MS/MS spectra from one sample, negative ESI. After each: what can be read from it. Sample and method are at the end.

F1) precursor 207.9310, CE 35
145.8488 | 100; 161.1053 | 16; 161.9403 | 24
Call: Reads as inorganic or metal-containing ion. Estimated probability 0.65. Observed at 6.9 min.

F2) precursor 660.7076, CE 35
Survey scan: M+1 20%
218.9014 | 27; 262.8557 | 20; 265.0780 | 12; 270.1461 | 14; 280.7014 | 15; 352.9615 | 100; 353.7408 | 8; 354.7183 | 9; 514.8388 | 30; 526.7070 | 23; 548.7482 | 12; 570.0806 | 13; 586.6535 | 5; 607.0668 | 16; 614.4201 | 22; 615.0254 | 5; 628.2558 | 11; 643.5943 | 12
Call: Reads as inorganic or metal-containing ion. Estimated probability 0.65. Observed at 7.3 min.

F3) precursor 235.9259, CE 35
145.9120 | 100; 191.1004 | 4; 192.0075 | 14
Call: Reads as inorganic or metal-containing ion. Estimated probability 0.65. Observed at 7.1 min.

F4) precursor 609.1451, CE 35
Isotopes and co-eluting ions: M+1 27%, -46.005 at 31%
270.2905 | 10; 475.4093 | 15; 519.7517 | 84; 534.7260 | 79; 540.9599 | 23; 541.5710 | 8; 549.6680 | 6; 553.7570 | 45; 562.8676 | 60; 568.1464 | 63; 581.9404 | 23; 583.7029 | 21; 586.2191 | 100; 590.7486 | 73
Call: The ion is C27H29O16-. Some main peaks are unassigned, so the spectrum may be mixed. Observed at 6.7 min.

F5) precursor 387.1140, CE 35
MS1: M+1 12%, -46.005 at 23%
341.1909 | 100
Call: Tentative composition C13H23O13-. This scan alone may not settle the call. Some main peaks are unassigned, so the spectrum may be mixed. Observed at 6.5 min.

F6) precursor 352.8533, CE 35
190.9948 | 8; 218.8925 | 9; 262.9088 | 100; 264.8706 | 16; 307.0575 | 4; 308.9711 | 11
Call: Reads as inorganic or metal-containing ion. Estimated probability 0.65. Observed at 7.2 min.

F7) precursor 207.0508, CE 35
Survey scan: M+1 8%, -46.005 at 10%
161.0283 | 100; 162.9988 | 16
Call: Tentative composition C7H11O7-. This scan alone may not settle the call. Some main peaks are unassigned, so the spectrum may be mixed. Observed at 7.1 min.

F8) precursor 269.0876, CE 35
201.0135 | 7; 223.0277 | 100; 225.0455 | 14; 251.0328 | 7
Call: The ion is C9H17O9-. This scan alone may not settle the call. Some main peaks are unassigned, so the spectrum may be mixed. Observed at 7.3 min.

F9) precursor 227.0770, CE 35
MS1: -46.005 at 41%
181.0715 | 100 = C6H13O6- loss of CH2O2
Call: Tentative composition C7H15O8-. Estimated probability 0.89. Observed at 7.0 min.

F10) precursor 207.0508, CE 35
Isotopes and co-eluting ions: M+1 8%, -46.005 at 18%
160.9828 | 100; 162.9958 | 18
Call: Tentative composition C7H11O7-. This scan alone may not settle the call. Some main peaks are unassigned, so the spectrum may be mixed. Observed at 7.0 min.

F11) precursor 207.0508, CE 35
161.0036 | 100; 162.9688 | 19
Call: Tentative composition C7H11O7-. Some main peaks are unassigned, so the spectrum may be mixed. Observed at 7.0 min.

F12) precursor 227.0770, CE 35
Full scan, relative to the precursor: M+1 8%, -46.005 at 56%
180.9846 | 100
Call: Tentative composition C7H15O8-. This scan alone may not settle the call. Some main peaks are unassigned, so the spectrum may be mixed. Observed at 7.1 min.

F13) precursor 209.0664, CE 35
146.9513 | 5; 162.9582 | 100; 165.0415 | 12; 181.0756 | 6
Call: Tentative composition C7H13O7-. Some main peaks are unassigned, so the spectrum may be mixed. The spectrum may be mixed. Observed at 6.7 min.

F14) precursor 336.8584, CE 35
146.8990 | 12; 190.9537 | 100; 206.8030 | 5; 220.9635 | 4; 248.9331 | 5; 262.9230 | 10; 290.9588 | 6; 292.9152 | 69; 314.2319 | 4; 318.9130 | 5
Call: Reads as inorganic or metal-containing ion. Estimated probability 0.65. Observed at 6.7 min.

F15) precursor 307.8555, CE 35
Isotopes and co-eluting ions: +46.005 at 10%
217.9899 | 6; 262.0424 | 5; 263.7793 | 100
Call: Reads as inorganic or metal-containing ion. This scan alone may not settle the call. Estimated probability 0.78. Observed at 7.1 min.

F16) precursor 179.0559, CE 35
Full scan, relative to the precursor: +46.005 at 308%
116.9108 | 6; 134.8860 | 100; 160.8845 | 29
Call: Tentative composition C6H11O6-. Some main peaks are unassigned, so the spectrum may be mixed. Observed at 6.9 min.

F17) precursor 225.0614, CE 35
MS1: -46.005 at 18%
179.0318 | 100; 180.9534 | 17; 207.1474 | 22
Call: Tentative composition C7H13O8-. This scan alone may not settle the call. Some main peaks are unassigned, so the spectrum may be mixed. Observed at 7.2 min.

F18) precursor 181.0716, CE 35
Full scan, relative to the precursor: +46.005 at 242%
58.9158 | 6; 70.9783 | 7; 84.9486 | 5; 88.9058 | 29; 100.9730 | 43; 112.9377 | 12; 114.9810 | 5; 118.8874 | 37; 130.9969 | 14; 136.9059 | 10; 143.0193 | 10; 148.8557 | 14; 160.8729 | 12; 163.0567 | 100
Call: Tentative composition C6H13O6-. Some main peaks are unassigned, so the spectrum may be mixed. Observed at 7.0 min.

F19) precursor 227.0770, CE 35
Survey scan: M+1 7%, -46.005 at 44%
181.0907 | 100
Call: Tentative composition C7H15O8-. This scan alone may not settle the call. Some main peaks are unassigned, so the spectrum may be mixed. Observed at 7.0 min.

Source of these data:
Listed for the study as a whole: Petroselinum crispum, blank sample
Instrument: LTQ-FT (Thermo Fisher Scientific)
Sample: organism: Petroselinum crispum; treatment: cultivation shelf grown, 34S labeled; tissue: root
Project: LC-MS analysis of parsley
